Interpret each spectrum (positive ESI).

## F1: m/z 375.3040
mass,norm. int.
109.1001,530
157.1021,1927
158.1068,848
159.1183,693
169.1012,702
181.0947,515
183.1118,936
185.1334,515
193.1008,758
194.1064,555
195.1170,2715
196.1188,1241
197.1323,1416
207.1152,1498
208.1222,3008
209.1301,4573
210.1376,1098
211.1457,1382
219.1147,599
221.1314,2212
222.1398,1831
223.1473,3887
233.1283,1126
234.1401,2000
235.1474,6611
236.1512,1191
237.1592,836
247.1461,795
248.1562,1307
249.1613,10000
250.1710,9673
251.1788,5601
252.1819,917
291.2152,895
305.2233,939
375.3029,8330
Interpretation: Best ion formula, uncertain: C28H39+. This ion alone may not settle the call. (p = 0.74). tR 8.0 min.
Fragment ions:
m/z 375.3029 C28H39+ (precursor)
m/z 251.1788 C19H23+
m/z 250.1710 C19H22+•
m/z 248.1562 C19H20+•
m/z 235.1474 C18H19+
m/z 234.1401 C18H18+•
m/z 223.1473 C17H19+
m/z 222.1398 C17H18+•
m/z 221.1314 C17H17+
m/z 197.1323 C15H17+
m/z 195.1170 C15H15+
m/z 193.1008 C15H13+
m/z 169.1012 C13H13+
m/z 109.1001 C8H13+

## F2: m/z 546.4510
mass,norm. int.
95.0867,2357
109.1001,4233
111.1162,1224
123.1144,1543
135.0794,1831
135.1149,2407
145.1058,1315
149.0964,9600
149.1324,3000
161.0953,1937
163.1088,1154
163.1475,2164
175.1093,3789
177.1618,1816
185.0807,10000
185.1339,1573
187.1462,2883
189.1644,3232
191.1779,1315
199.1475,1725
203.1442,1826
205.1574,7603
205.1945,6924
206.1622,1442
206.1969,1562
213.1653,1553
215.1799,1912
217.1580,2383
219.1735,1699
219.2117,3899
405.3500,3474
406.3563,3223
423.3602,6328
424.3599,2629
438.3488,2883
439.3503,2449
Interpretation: Best ion formula, uncertain: C34H60NO4+. A better scan would help confirm this. (p = 0.81). tR 8.0 min.
Fragment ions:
m/z 219.1735 C15H23O+
m/z 217.1580 C15H21O+
m/z 215.1799 C16H23+
m/z 205.1945 C15H25+
m/z 205.1574 C14H21O+
m/z 199.1475 C15H19+
m/z 189.1644 C14H21+
m/z 185.0807 C9H13O4+
m/z 163.1475 C12H19+
m/z 161.0953 C11H13O+
m/z 149.1324 C11H17+
m/z 149.0964 C10H13O+
m/z 135.0794 C9H11O+
m/z 111.1162 C8H15+
m/z 109.1001 C8H13+

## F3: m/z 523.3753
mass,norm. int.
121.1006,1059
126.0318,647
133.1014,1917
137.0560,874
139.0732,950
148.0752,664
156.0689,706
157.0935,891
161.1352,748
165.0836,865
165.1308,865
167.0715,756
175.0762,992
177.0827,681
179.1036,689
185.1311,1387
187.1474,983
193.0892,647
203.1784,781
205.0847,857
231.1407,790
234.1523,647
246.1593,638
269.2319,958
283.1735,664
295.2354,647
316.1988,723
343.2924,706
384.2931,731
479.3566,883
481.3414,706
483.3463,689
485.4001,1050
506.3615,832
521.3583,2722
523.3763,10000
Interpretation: Best ion formula, uncertain: C32H52NaO4+. tR 8.1 min.

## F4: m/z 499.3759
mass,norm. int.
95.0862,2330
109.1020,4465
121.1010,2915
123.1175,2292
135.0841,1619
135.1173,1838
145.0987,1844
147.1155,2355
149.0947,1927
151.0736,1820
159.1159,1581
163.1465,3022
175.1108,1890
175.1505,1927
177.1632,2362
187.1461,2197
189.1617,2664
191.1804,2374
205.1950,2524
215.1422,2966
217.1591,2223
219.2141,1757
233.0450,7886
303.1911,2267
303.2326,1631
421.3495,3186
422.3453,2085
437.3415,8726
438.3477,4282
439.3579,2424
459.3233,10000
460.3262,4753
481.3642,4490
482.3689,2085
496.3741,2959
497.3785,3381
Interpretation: The ion is C32H51O4+. tR 8.1 min.

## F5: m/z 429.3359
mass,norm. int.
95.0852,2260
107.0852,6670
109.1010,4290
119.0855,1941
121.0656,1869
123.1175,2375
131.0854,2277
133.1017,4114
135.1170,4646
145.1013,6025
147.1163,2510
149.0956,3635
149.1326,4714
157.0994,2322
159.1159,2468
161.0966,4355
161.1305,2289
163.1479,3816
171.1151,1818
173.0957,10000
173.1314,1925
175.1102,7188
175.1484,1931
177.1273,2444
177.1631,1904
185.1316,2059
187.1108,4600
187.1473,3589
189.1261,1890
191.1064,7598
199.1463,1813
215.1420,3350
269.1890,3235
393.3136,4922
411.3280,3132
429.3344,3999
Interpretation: Ion C28H45O3+, likely [M+H]+ of C28H44O3; structure open. (p = 0.77). tR 8.1 min.
Fragment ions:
m/z 429.3344 C28H45O3+ (precursor)
m/z 393.3136 C28H41O+ (2 H2O lost)
m/z 269.1890 C19H25O+
m/z 215.1420 C15H19O+
m/z 191.1064 C12H15O2+
m/z 187.1473 C14H19+
m/z 187.1108 C13H15O+
m/z 185.1316 C14H17+
m/z 177.1631 C13H21+
m/z 177.1273 C12H17O+
m/z 175.1484 C13H19+
m/z 173.1314 C13H17+
m/z 173.0957 C12H13O+
m/z 163.1479 C12H19+
m/z 161.0966 C11H13O+
m/z 159.1159 C12H15+
m/z 149.1326 C11H17+
m/z 149.0956 C10H13O+
m/z 131.0854 C10H11+
m/z 123.1175 C9H15+
m/z 121.0656 C8H9O+
m/z 119.0855 C9H11+
m/z 109.1010 C8H13+
m/z 107.0852 C8H11+
m/z 95.0852 C7H11+
Ranked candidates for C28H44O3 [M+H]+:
Ergosterol peroxide, CC(C)C(C)C=CC(C)C1CCC2C1(C)CCC1C23C=CC2(CC(O)CCC12C)OO3, p=31%
CC(C)CC=CC(C)C1CCC2C1(C)CCC1C23C=CC2(CC(C)(O)CCC12C)OO3, p=9%
CC(C)C(C)C=CC(C)C1CCC2(C)C1CCC1C3(C)CCC(O)CC34C=CC12OO4, p=4%
none of these, p=56%

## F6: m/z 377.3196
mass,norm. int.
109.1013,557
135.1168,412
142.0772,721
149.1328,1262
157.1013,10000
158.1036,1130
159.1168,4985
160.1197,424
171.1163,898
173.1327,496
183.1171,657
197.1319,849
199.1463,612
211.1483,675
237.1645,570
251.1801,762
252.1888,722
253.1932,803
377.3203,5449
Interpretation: Best ion formula, uncertain: C28H41+. (p = 0.75). tR 8.1 min.
Fragment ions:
m/z 377.3203 C28H41+ (precursor)
m/z 251.1801 C19H23+
m/z 237.1645 C18H21+
m/z 211.1483 C16H19+
m/z 197.1319 C15H17+
m/z 183.1171 C14H15+
m/z 173.1327 C13H17+
m/z 171.1163 C13H15+
m/z 159.1168 C12H15+
m/z 157.1013 C12H13+
m/z 149.1328 C11H17+
m/z 109.1013 C8H13+

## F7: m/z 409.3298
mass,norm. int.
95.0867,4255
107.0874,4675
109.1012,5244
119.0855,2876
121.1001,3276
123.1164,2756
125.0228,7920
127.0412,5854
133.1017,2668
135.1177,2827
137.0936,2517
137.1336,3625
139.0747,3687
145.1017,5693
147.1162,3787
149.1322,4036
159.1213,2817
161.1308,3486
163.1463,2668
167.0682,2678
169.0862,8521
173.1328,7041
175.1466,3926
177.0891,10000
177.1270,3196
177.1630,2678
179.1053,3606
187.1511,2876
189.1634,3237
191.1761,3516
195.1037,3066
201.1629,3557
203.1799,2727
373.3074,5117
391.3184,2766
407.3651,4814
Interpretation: Neutral losses: H2O to 391.3184. Small ions: 173.1328 C13H17+, 149.1322 C11H17+, 123.1164 C9H15+, 119.0855 C9H11+, 109.1012 C8H13+. No formula scored well. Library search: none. tR 8.2 min.

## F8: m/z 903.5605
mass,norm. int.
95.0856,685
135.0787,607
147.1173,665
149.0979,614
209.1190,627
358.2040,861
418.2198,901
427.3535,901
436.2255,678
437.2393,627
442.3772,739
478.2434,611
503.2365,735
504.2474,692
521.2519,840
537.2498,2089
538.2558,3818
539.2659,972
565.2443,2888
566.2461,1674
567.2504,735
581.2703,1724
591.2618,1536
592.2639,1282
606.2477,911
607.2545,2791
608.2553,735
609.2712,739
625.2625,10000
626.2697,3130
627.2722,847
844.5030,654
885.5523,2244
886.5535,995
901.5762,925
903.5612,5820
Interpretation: Ion C55H75N4O7+, likely [M+H]+ of C55H74N4O7; structure open. A better scan would help confirm this. (p = 0.74). tR 8.2 min.
Fragment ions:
m/z 903.5612 C55H75N4O7+ (precursor)
m/z 885.5523 C55H73N4O6+ (H2O lost)
m/z 626.2697 C35H38N4O7+•
m/z 625.2625 C35H37N4O7+
m/z 609.2712 C35H37N4O6+
m/z 607.2545 C35H35N4O6+
m/z 606.2477 C37H36NO7+
m/z 591.2618 C35H35N4O5+
m/z 565.2443 C33H33N4O5+
m/z 539.2659 C32H35N4O4+
m/z 537.2498 C32H33N4O4+
m/z 504.2474 C29H34N3O5+
m/z 442.3772 C28H48N3O+
m/z 437.2393 C21H33N4O6+
m/z 436.2255 C30H30NO2+
m/z 427.3535 C24H47N2O4+
m/z 95.0856 C7H11+

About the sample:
Source: Atta texana
Instrument: maXis
Sample: material: fungus garden; setting: fungus garden layer C; method: C18 reversed phase LC, maXis Q-TOF, ESI positive; extract: dichloromethane-methanol (2:1)
Project: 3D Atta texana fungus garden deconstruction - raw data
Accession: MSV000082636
